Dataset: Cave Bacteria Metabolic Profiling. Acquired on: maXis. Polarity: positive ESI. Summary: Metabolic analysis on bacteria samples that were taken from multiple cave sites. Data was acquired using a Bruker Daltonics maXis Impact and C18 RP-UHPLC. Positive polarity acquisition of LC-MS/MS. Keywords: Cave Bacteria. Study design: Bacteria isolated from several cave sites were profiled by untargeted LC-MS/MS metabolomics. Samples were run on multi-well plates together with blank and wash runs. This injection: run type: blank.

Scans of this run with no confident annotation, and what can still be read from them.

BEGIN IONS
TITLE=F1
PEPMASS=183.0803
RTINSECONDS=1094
105.034 100 C7H5O+ loss of C6H6
150.989 11
132.955 11
100.934 9
181.119 9
168.997 8
165.097 8
183.078 8
106.036 8
96.958 6
END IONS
Likely formula C13H10O ([M+H]+, ion C13H11O+). A better scan would help confirm this.
Structure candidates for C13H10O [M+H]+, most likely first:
  Benzophenone, O=C(c1ccccc1)c1ccccc1 35%
  Atractylodin, CC=CC#CC#CC=Cc1ccco1 3%
  not listed 62%

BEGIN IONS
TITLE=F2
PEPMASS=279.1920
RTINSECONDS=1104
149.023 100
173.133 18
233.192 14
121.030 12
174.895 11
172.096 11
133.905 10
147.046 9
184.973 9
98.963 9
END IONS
Tentative formulas, best first: C17H27O3+ (score 0.17, explains 44%).

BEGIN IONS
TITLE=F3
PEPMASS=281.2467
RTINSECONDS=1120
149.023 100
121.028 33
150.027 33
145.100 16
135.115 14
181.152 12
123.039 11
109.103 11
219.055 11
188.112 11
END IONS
Small ions: 109.103 C8H13+.

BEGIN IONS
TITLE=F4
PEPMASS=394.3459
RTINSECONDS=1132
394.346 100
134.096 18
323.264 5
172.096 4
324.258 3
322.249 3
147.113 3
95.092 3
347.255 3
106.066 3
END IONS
Best ion formula, uncertain: C28H44N+. A better scan would help confirm this.

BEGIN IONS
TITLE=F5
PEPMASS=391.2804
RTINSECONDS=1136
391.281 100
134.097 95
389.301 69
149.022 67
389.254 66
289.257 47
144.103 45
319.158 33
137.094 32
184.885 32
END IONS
Best ion formula, uncertain: C24H39O4+. A better scan would help confirm this. Much of the strong signal is not assigned to this ion.

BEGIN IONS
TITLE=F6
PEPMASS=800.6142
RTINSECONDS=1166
184.074 100 C5H15NO4P+
800.623 15 C45H87NO8P+ precursor
506.055 11
239.081 11 C12H16O3P+
200.868 10
416.827 10
184.890 10
443.779 10
717.630 9
185.077 9
END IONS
Best ion formula, uncertain: C45H87NO8P+.
